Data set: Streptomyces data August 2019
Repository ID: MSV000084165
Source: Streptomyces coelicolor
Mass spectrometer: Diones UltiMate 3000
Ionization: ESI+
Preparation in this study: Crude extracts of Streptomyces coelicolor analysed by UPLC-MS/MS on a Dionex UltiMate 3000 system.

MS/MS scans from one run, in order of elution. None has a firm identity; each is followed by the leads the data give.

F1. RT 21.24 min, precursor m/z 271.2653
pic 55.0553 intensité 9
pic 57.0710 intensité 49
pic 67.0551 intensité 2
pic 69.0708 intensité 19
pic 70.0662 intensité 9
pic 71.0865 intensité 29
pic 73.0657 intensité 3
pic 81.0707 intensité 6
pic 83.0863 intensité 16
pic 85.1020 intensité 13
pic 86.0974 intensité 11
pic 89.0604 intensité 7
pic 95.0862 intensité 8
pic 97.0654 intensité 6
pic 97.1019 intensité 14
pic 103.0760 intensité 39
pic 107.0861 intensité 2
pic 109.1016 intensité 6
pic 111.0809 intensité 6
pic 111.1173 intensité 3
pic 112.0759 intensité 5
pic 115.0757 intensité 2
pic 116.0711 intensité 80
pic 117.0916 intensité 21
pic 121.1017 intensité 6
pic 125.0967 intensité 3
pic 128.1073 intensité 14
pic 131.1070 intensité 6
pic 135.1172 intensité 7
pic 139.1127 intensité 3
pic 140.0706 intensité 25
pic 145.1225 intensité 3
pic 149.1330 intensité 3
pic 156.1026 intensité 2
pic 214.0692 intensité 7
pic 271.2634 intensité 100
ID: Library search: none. No confident formula. Small ions: 97.1019 C7H13+, 89.0604 C4H9O2+, 85.1020 C6H13+, 83.0863 C6H11+, 71.0865 C5H11+, 70.0662 C4H8N+, 69.0708 C5H9+, 57.0710 C4H9+, 55.0553 C4H7+.

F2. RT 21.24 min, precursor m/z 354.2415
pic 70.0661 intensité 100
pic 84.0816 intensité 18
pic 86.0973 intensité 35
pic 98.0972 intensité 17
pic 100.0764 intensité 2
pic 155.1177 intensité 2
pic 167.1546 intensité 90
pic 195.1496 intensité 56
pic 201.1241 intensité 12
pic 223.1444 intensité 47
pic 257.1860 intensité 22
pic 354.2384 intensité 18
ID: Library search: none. No confident formula. Small ions: 98.0972 C6H12N+, 86.0973 C5H12N+, 84.0816 C5H10N+, 70.0661 C4H8N+.

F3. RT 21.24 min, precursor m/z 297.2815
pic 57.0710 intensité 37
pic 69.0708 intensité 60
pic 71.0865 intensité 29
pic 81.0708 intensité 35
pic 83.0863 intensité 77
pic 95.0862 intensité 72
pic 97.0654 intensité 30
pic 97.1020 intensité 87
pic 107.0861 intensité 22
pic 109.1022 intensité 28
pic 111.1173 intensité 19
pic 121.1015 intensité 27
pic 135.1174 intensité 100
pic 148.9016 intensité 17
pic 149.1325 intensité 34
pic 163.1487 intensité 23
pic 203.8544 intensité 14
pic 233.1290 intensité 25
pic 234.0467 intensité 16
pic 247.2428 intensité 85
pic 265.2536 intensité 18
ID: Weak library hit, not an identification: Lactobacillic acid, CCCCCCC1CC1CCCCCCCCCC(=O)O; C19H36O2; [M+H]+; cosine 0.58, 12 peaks. No confident formula. Small ions: 111.1173 C8H15+, 109.1022 C8H13+, 97.1020 C7H13+, 83.0863 C6H11+, 81.0708 C6H9+, 71.0865 C5H11+, 69.0708 C5H9+, 57.0710 C4H9+.

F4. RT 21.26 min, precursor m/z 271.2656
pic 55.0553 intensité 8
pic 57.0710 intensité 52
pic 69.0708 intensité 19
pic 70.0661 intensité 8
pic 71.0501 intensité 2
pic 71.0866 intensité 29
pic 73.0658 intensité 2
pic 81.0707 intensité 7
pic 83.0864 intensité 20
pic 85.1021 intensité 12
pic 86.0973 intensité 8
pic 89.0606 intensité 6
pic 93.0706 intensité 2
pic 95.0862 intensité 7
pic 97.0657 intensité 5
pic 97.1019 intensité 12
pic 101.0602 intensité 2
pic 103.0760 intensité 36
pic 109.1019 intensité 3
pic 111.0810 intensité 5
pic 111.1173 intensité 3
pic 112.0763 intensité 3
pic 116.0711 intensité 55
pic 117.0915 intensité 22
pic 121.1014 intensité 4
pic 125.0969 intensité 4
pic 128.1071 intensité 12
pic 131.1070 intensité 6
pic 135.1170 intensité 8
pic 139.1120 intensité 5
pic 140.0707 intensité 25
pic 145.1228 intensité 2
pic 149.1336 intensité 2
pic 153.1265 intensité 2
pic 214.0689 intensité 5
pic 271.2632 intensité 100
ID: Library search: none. No confident formula. Small ions: 97.1019 C7H13+, 89.0606 C4H9O2+, 85.1021 C6H13+, 83.0864 C6H11+, 71.0866 C5H11+, 70.0661 C4H8N+, 69.0708 C5H9+, 57.0710 C4H9+, 55.0553 C4H7+.

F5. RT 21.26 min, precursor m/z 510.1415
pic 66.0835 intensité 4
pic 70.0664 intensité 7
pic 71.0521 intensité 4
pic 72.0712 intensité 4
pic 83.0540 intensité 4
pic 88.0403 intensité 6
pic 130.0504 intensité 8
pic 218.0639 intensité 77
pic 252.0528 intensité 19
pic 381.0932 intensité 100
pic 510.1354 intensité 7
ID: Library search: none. No confident formula. Small ions: 88.0403 C3H6NO2+, 70.0664 C4H8N+.

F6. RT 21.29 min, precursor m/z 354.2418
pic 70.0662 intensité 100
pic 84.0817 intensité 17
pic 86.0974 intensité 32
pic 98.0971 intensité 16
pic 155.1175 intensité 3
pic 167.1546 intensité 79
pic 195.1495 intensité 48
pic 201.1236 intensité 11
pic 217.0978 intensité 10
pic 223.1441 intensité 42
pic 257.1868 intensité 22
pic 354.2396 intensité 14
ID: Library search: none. No confident formula. Small ions: 98.0971 C6H12N+, 86.0974 C5H12N+, 84.0817 C5H10N+, 70.0662 C4H8N+.

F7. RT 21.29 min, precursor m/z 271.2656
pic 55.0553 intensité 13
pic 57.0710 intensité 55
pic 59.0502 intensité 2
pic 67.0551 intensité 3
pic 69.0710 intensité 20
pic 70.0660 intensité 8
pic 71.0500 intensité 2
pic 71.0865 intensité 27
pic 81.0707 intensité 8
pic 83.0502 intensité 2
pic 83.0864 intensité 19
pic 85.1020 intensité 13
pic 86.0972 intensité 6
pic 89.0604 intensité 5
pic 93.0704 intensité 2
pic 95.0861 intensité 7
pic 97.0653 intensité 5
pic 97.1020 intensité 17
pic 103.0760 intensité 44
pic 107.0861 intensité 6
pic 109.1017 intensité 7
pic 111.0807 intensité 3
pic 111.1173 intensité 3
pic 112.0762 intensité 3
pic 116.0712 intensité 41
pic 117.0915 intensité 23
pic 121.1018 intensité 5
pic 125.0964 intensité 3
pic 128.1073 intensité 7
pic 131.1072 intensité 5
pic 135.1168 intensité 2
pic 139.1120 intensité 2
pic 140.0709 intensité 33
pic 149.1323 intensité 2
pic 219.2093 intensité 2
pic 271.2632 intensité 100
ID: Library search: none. No confident formula. Small ions: 97.1020 C7H13+, 89.0604 C4H9O2+, 85.1020 C6H13+, 83.0864 C6H11+, 71.0865 C5H11+, 70.0660 C4H8N+, 69.0710 C5H9+, 57.0710 C4H9+, 55.0553 C4H7+.

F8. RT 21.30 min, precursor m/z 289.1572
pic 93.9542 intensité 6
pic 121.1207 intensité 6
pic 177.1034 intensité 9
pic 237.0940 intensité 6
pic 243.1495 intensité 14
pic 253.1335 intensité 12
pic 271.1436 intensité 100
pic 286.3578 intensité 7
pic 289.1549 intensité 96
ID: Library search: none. No confident formula.

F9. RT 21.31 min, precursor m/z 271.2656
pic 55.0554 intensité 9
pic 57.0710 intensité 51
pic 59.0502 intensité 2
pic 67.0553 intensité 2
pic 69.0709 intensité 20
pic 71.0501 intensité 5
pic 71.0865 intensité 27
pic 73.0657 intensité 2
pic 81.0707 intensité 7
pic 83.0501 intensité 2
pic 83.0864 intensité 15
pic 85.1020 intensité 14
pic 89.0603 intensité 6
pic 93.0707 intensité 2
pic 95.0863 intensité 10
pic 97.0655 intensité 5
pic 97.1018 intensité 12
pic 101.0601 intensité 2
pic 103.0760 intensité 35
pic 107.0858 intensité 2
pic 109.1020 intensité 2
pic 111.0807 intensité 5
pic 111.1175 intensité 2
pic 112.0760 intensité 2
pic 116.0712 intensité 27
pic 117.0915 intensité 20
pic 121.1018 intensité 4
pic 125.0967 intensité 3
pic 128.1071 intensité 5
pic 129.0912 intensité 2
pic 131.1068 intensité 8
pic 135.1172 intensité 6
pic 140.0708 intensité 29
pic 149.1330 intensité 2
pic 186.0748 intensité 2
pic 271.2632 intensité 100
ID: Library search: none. No confident formula. Small ions: 97.1018 C7H13+, 89.0603 C4H9O2+, 85.1020 C6H13+, 83.0864 C6H11+, 71.0865 C5H11+, 69.0709 C5H9+, 57.0710 C4H9+, 55.0554 C4H7+.

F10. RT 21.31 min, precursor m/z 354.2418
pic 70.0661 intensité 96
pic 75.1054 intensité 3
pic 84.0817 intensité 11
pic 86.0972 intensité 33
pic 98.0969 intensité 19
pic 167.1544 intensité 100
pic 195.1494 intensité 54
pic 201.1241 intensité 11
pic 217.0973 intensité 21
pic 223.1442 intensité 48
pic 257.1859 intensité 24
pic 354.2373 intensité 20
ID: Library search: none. No confident formula. Small ions: 98.0969 C6H12N+, 86.0972 C5H12N+, 84.0817 C5H10N+, 70.0661 C4H8N+.

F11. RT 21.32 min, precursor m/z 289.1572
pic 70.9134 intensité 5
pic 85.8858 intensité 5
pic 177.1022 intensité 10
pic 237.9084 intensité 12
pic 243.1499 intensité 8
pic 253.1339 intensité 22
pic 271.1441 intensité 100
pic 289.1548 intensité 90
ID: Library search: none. No confident formula.

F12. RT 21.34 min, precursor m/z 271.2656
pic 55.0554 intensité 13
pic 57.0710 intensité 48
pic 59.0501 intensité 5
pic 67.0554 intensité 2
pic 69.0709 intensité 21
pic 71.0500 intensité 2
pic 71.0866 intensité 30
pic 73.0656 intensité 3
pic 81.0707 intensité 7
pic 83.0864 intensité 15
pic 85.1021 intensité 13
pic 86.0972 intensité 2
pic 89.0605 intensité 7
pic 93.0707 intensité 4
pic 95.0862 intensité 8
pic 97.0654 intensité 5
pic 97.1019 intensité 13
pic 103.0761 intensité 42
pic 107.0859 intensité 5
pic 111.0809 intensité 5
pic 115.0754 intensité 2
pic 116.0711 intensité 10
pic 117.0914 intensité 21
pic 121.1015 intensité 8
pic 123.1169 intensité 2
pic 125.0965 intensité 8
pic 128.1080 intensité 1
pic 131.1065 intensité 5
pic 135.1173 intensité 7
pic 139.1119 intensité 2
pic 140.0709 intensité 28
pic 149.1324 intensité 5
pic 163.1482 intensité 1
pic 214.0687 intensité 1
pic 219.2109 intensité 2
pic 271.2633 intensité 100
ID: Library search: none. No confident formula. Small ions: 97.1019 C7H13+, 89.0605 C4H9O2+, 85.1021 C6H13+, 83.0864 C6H11+, 71.0866 C5H11+, 69.0709 C5H9+, 59.0501 C3H7O+, 57.0710 C4H9+, 55.0554 C4H7+.

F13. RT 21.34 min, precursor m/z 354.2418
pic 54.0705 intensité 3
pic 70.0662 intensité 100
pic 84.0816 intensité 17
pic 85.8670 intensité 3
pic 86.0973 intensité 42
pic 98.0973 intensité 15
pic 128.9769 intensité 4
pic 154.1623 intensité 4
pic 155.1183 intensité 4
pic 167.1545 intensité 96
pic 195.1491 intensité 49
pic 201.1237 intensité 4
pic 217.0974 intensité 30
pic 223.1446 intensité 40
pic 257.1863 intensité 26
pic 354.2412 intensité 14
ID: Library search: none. No confident formula. Small ions: 98.0973 C6H12N+, 86.0973 C5H12N+, 84.0816 C5H10N+, 70.0662 C4H8N+.

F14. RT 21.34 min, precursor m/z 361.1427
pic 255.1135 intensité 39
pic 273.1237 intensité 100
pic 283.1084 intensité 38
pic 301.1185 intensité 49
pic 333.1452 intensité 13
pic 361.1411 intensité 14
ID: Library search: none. No confident formula.

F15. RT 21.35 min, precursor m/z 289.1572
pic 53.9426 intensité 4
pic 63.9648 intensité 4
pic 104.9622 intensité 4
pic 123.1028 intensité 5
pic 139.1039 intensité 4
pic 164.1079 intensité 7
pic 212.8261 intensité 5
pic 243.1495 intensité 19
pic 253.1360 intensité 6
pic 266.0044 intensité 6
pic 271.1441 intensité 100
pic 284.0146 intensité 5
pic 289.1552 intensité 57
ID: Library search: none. No confident formula.

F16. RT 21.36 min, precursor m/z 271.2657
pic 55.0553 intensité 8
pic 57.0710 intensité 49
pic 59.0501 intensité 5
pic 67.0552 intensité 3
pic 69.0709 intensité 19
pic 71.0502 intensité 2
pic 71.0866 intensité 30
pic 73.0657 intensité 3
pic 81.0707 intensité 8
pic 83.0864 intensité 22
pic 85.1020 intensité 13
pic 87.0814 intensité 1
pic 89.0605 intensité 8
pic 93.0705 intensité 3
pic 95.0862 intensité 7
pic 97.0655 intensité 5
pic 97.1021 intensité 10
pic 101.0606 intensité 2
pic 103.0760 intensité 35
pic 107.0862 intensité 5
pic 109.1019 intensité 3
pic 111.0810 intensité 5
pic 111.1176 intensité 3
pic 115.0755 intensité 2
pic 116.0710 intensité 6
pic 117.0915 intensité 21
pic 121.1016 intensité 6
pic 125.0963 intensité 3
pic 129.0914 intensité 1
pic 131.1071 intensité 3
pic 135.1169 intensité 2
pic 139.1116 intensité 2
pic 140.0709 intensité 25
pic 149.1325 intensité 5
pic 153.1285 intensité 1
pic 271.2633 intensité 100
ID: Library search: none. No confident formula. Small ions: 111.1176 C8H15+, 97.1021 C7H13+, 89.0605 C4H9O2+, 85.1020 C6H13+, 83.0864 C6H11+, 71.0866 C5H11+, 69.0709 C5H9+, 67.0552 C5H7+, 59.0501 C3H7O+, 57.0710 C4H9+, 55.0553 C4H7+.
